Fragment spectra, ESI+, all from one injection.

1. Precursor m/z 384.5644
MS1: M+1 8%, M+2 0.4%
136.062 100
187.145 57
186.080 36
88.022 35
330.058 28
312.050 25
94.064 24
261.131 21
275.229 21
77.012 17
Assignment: Reads as multiply charged ion. This ion alone may not settle the call. Estimated probability 0.90. Elutes at 4.5 min. Collision energy 15.

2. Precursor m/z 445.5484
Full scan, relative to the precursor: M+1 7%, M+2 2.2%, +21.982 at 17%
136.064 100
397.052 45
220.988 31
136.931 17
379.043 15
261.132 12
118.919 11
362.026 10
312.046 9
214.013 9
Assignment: Reads as multiply charged ion. This ion alone may not settle the call. Estimated probability 0.90. Elutes at 4.5 min. Collision energy 15.

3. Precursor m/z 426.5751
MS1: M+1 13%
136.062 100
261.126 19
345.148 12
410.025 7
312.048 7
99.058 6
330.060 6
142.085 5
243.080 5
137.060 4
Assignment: Reads as multiply charged ion. This ion alone may not settle the call. Estimated probability 0.90. Elutes at 4.5 min. Collision energy 15.

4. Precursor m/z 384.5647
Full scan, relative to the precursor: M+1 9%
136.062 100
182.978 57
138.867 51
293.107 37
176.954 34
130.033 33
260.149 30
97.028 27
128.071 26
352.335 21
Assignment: Reads as multiply charged ion. This ion alone may not settle the call. Estimated probability 0.90. Elutes at 4.5 min. Collision energy 15.

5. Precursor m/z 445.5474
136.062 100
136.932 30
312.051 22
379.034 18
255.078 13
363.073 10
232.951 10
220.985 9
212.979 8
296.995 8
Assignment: Reads as multiply charged ion. This ion alone may not settle the call. Estimated probability 0.90. Elutes at 4.5 min. Collision energy 15.

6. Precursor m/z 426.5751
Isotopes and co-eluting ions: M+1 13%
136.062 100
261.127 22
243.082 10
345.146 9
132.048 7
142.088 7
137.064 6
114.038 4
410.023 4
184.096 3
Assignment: Reads as multiply charged ion. This ion alone may not settle the call. Estimated probability 0.90. Elutes at 4.5 min. Collision energy 15.

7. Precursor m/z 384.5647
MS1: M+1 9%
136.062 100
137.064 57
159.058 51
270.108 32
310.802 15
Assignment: Reads as multiply charged ion. This ion alone may not settle the call. Estimated probability 0.90. Elutes at 4.5 min. Collision energy 15.

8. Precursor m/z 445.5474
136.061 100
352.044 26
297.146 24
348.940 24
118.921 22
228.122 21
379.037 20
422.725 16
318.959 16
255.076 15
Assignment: Reads as multiply charged ion. This ion alone may not settle the call. Estimated probability 0.90. Elutes at 4.5 min. Collision energy 15.

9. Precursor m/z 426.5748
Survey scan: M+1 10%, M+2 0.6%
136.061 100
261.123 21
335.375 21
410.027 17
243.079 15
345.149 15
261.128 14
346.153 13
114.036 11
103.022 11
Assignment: Unassigned. Elutes at 4.6 min. Collision energy 15.

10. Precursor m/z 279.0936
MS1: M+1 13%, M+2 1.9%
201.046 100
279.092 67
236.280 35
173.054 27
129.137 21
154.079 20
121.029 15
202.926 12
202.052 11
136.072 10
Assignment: Mass differences fit C6H6 to 201.046. Elutes at 6.0 min. Collision energy 15.

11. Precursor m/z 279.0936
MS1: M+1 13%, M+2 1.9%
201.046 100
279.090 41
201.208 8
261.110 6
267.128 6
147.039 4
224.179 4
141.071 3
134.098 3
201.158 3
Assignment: Tentatively Triphenylphosphine oxide, O=P(c1ccccc1)(c1ccccc1)c1ccccc1 (C18H15OP, [M+H]+). Class: Benzene and substituted derivatives. Estimated probability 0.54. Elutes at 6.0 min. Collision energy 15.
Fragment ions: 279.090 = C18H16OP+ precursor; 201.046 = C12H10OP+ (C6H6 lost)
Chance of each structure for C18H15OP [M+H]+: Triphenylphosphine oxide, O=P(c1ccccc1)(c1ccccc1)c1ccccc1, p=0.54; none of these, p=0.46

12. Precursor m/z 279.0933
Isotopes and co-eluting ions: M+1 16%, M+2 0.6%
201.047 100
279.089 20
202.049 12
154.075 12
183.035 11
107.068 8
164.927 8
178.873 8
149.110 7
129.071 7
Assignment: Ion C18H16OP+, likely [M+H]+ of C18H15OP; structure open. Class: Benzene and substituted derivatives. A better scan would help confirm this. Estimated probability 0.93. Elutes at 6.1 min. Collision energy 15.
Fragment ions: 279.089 = C18H16OP+ precursor; 201.047 = C12H10OP+ (C6H6 lost)
Chance of each structure for C18H15OP [M+H]+: Triphenylphosphine oxide, O=P(c1ccccc1)(c1ccccc1)c1ccccc1, p=0.10; none of these, p=0.90

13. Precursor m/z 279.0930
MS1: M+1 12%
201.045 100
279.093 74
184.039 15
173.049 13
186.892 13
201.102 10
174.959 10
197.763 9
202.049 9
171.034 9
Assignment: [M+H]+ of C18H15OP, probably Triphenylphosphine oxide, O=P(c1ccccc1)(c1ccccc1)c1ccccc1. Class: Benzene and substituted derivatives. Estimated probability 0.86. Elutes at 6.4 min. Collision energy 15.
Fragment ions: 279.093 = C18H16OP+ precursor; 201.045 = C12H10OP+ from *P(=O)(c1ccccc1)c1ccccc1
Chance of each structure for C18H15OP [M+H]+: Triphenylphosphine oxide, O=P(c1ccccc1)(c1ccccc1)c1ccccc1, p=0.86; none of these, p=0.14

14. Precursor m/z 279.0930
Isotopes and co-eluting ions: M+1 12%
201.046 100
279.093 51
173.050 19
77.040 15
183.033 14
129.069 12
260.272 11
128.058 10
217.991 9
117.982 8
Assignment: Tentatively Triphenylphosphine oxide, O=P(c1ccccc1)(c1ccccc1)c1ccccc1 (C18H15OP, [M+H]+). Class: Benzene and substituted derivatives. Estimated probability 0.68. Elutes at 6.4 min. Collision energy 15.
Fragment ions: 279.093 = C18H16OP+ precursor; 201.046 = C12H10OP+ (C6H6 lost)
Chance of each structure for C18H15OP [M+H]+: Triphenylphosphine oxide, O=P(c1ccccc1)(c1ccccc1)c1ccccc1, p=0.68; none of these, p=0.32

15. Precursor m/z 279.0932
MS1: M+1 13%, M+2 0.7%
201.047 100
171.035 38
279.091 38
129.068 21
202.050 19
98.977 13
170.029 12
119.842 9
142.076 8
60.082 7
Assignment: Tentatively Triphenylphosphine oxide, O=P(c1ccccc1)(c1ccccc1)c1ccccc1 (C18H15OP, [M+H]+). Class: Benzene and substituted derivatives. Estimated probability 0.68. Elutes at 6.5 min. Collision energy 15.
Fragment ions: 279.091 = C18H16OP+ precursor; 201.047 = C12H10OP+ (C6H6 lost)
Chance of each structure for C18H15OP [M+H]+: Triphenylphosphine oxide, O=P(c1ccccc1)(c1ccccc1)c1ccccc1, p=0.68; none of these, p=0.32

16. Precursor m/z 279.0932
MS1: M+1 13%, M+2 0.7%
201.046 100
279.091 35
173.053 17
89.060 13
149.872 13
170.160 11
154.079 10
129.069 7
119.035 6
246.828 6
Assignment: [M+H]+ of C18H15OP, probably Triphenylphosphine oxide, O=P(c1ccccc1)(c1ccccc1)c1ccccc1. Class: Benzene and substituted derivatives. A better scan would help confirm this. Estimated probability 0.81. Elutes at 6.5 min. Collision energy 15.
Fragment ions: 279.091 = C18H16OP+ precursor; 201.046 = C12H10OP+ from *P(=O)(c1ccccc1)c1ccccc1
Chance of each structure for C18H15OP [M+H]+: Triphenylphosphine oxide, O=P(c1ccccc1)(c1ccccc1)c1ccccc1, p=0.81; none of these, p=0.19

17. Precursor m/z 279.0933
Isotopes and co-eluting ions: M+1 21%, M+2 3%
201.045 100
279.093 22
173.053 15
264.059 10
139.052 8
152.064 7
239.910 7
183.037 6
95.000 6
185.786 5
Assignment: [M+H]+ of C18H15OP, probably Triphenylphosphine oxide, O=P(c1ccccc1)(c1ccccc1)c1ccccc1. Class: Benzene and substituted derivatives. Estimated probability 0.87. Elutes at 6.6 min. Collision energy 15.
Fragment ions: 279.093 = C18H16OP+ precursor; 201.045 = C12H10OP+ from *P(=O)(c1ccccc1)c1ccccc1
Chance of each structure for C18H15OP [M+H]+: Triphenylphosphine oxide, O=P(c1ccccc1)(c1ccccc1)c1ccccc1, p=0.87; none of these, p=0.13

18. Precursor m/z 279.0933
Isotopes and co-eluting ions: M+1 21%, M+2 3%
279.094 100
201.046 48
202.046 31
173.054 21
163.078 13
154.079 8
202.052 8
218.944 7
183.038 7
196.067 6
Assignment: Ion formula C18H16OP+; adduct and structure open. A better scan would help confirm this. Elutes at 6.6 min. Collision energy 15.

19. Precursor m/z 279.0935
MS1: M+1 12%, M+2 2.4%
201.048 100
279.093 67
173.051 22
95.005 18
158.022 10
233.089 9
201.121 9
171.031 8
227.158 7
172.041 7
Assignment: Ion formula C18H16OP+; adduct and structure open. A better scan would help confirm this. Elutes at 6.7 min. Collision energy 15.

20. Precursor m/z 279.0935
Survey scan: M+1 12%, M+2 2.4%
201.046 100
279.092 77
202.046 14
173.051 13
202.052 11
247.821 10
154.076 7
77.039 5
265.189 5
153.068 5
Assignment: Tentatively Triphenylphosphine oxide, O=P(c1ccccc1)(c1ccccc1)c1ccccc1 (C18H15OP, [M+H]+). Class: Benzene and substituted derivatives. Estimated probability 0.70. Elutes at 6.7 min. Collision energy 15.
Fragment ions: 279.092 = C18H16OP+ precursor; 201.046 = C12H10OP+ (C6H6 lost)
Chance of each structure for C18H15OP [M+H]+: Triphenylphosphine oxide, O=P(c1ccccc1)(c1ccccc1)c1ccccc1, p=0.70; none of these, p=0.30

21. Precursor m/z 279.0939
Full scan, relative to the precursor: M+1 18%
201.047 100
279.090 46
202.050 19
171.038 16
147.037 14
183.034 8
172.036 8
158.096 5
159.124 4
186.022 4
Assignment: Tentatively Triphenylphosphine oxide, O=P(c1ccccc1)(c1ccccc1)c1ccccc1 (C18H15OP, [M+H]+). Class: Benzene and substituted derivatives. Estimated probability 0.70. Elutes at 7.0 min. Collision energy 15.
Fragment ions: 279.090 = C18H16OP+ precursor; 201.047 = C12H10OP+ (C6H6 lost)
Chance of each structure for C18H15OP [M+H]+: Triphenylphosphine oxide, O=P(c1ccccc1)(c1ccccc1)c1ccccc1, p=0.70; none of these, p=0.30

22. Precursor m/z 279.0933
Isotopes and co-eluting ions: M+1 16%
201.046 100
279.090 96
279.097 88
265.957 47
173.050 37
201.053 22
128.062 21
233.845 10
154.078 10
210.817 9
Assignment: [M+H]+ of C18H15OP, probably Triphenylphosphine oxide, O=P(c1ccccc1)(c1ccccc1)c1ccccc1. Class: Benzene and substituted derivatives. Estimated probability 0.87. Elutes at 7.0 min. Collision energy 15.
Fragment ions: 279.090 = C18H16OP+ precursor; 201.046 = C12H10OP+ from *P(=O)(c1ccccc1)c1ccccc1
Chance of each structure for C18H15OP [M+H]+: Triphenylphosphine oxide, O=P(c1ccccc1)(c1ccccc1)c1ccccc1, p=0.87; none of these, p=0.13

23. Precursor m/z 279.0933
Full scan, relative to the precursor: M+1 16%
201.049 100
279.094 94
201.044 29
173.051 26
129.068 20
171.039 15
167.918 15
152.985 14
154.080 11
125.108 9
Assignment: Ion formula C18H16OP+; adduct and structure open. A better scan would help confirm this. Elutes at 7.0 min. Collision energy 15.

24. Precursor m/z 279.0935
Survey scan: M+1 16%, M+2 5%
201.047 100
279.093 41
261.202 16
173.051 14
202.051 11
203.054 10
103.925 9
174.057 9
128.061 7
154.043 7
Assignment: Tentatively Triphenylphosphine oxide, O=P(c1ccccc1)(c1ccccc1)c1ccccc1 (C18H15OP, [M+H]+). Class: Benzene and substituted derivatives. Estimated probability 0.68. Elutes at 7.2 min. Collision energy 15.
Fragment ions: 279.093 = C18H16OP+ precursor; 201.047 = C12H10OP+ (C6H6 lost)
Chance of each structure for C18H15OP [M+H]+: Triphenylphosphine oxide, O=P(c1ccccc1)(c1ccccc1)c1ccccc1, p=0.68; none of these, p=0.32

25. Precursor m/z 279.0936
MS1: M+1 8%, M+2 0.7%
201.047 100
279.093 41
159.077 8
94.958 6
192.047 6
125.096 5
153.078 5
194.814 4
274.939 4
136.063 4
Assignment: [M+H]+ of C18H15OP, probably Triphenylphosphine oxide, O=P(c1ccccc1)(c1ccccc1)c1ccccc1. Class: Benzene and substituted derivatives. Estimated probability 0.87. Elutes at 7.2 min. Collision energy 15.
Fragment ions: 279.093 = C18H16OP+ precursor; 201.047 = C12H10OP+ from *P(=O)(c1ccccc1)c1ccccc1
Chance of each structure for C18H15OP [M+H]+: Triphenylphosphine oxide, O=P(c1ccccc1)(c1ccccc1)c1ccccc1, p=0.87; none of these, p=0.13

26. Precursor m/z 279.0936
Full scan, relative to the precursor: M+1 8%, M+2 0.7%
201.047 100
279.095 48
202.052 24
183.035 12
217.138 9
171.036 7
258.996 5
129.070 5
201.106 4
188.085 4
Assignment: [M+H]+ of C18H15OP, probably Triphenylphosphine oxide, O=P(c1ccccc1)(c1ccccc1)c1ccccc1. Class: Benzene and substituted derivatives. Estimated probability 0.72. Elutes at 7.2 min. Collision energy 15.
Fragment ions: 279.095 = C18H16OP+ precursor; 201.047 = C12H10OP+ from *P(=O)(c1ccccc1)c1ccccc1
Chance of each structure for C18H15OP [M+H]+: Triphenylphosphine oxide, O=P(c1ccccc1)(c1ccccc1)c1ccccc1, p=0.72; none of these, p=0.28

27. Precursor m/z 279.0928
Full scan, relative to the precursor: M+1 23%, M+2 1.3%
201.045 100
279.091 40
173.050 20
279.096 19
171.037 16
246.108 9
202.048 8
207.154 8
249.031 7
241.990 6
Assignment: Ion C18H16OP+, likely [M+H]+ of C18H15OP; structure open. Class: Benzene and substituted derivatives. A better scan would help confirm this. Estimated probability 0.93. Elutes at 7.2 min. Collision energy 15.
Fragment ions: 279.091 = C18H16OP+ precursor; 201.045 = C12H10OP+ (C6H6 lost)
Chance of each structure for C18H15OP [M+H]+: Triphenylphosphine oxide, O=P(c1ccccc1)(c1ccccc1)c1ccccc1, p=0.10; none of these, p=0.90

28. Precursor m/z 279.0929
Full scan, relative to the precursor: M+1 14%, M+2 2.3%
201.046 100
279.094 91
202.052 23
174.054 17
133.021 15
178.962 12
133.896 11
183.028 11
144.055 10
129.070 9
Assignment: Tentatively Triphenylphosphine oxide, O=P(c1ccccc1)(c1ccccc1)c1ccccc1 (C18H15OP, [M+H]+). Class: Benzene and substituted derivatives. Estimated probability 0.62. Elutes at 7.3 min. Collision energy 15.
Fragment ions: 279.094 = C18H16OP+ precursor; 201.046 = C12H10OP+ (C6H6 lost)
Chance of each structure for C18H15OP [M+H]+: Triphenylphosphine oxide, O=P(c1ccccc1)(c1ccccc1)c1ccccc1, p=0.62; none of these, p=0.38

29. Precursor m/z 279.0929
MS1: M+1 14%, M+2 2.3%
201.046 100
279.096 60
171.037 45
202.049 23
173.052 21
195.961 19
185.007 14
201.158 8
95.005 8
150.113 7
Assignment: Mass differences fit C6H6 to 201.046. Candidate ion formulas, none certain: C10H20N2O3PS+ (score 0.14, explains 86%). Elutes at 7.3 min. Collision energy 15.

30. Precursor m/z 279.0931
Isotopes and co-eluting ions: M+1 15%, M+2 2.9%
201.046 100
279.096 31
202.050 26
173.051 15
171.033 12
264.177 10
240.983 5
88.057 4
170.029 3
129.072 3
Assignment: [M+H]+ of C18H15OP, probably Triphenylphosphine oxide, O=P(c1ccccc1)(c1ccccc1)c1ccccc1. Class: Benzene and substituted derivatives. Estimated probability 0.70. Elutes at 7.3 min. Collision energy 15.
Fragment ions: 201.046 = C12H10OP+ from *P(=O)(c1ccccc1)c1ccccc1
Chance of each structure for C18H15OP [M+H]+: Triphenylphosphine oxide, O=P(c1ccccc1)(c1ccccc1)c1ccccc1, p=0.70; none of these, p=0.30

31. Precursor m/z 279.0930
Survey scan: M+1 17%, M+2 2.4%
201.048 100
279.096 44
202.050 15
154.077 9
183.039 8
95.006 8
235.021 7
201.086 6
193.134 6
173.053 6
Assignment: Ion formula C18H16OP+; adduct and structure open. A better scan would help confirm this. Elutes at 7.4 min. Collision energy 15.

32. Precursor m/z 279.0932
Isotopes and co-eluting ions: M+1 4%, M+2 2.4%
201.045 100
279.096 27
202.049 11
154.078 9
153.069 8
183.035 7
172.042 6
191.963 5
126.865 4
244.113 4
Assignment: Ion C18H16OP+, likely [M+H]+ of C18H15OP; structure open. Class: Benzene and substituted derivatives. A better scan would help confirm this. Estimated probability 0.93. Elutes at 7.5 min. Collision energy 15.
Fragment ions: 201.045 = C12H10OP+ (C6H6 lost)
Chance of each structure for C18H15OP [M+H]+: Triphenylphosphine oxide, O=P(c1ccccc1)(c1ccccc1)c1ccccc1, p=0.10; none of these, p=0.90

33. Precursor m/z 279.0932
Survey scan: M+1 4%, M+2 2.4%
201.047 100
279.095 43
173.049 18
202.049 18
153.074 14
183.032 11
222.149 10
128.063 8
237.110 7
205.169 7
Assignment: Tentatively Triphenylphosphine oxide, O=P(c1ccccc1)(c1ccccc1)c1ccccc1 (C18H15OP, [M+H]+). Class: Benzene and substituted derivatives. A better scan would help confirm this. Estimated probability 0.67. Elutes at 7.5 min. Collision energy 15.
Fragment ions: 279.095 = C18H16OP+ precursor; 201.047 = C12H10OP+ (C6H6 lost)
Chance of each structure for C18H15OP [M+H]+: Triphenylphosphine oxide, O=P(c1ccccc1)(c1ccccc1)c1ccccc1, p=0.67; none of these, p=0.33

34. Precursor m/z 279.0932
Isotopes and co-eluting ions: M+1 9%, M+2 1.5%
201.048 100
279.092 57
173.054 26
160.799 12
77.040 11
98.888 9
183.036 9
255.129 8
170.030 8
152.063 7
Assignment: [M+H]+ of C18H15OP, probably Triphenylphosphine oxide, O=P(c1ccccc1)(c1ccccc1)c1ccccc1. Class: Benzene and substituted derivatives. A better scan would help confirm this. Estimated probability 0.78. Elutes at 7.5 min. Collision energy 15.
Fragment ions: 279.092 = C18H16OP+ precursor; 201.048 = C12H10OP+ from *P(=O)(c1ccccc1)c1ccccc1
Chance of each structure for C18H15OP [M+H]+: Triphenylphosphine oxide, O=P(c1ccccc1)(c1ccccc1)c1ccccc1, p=0.78; none of these, p=0.22

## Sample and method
Mass spectrometer: Waters SYNAPT G2-S
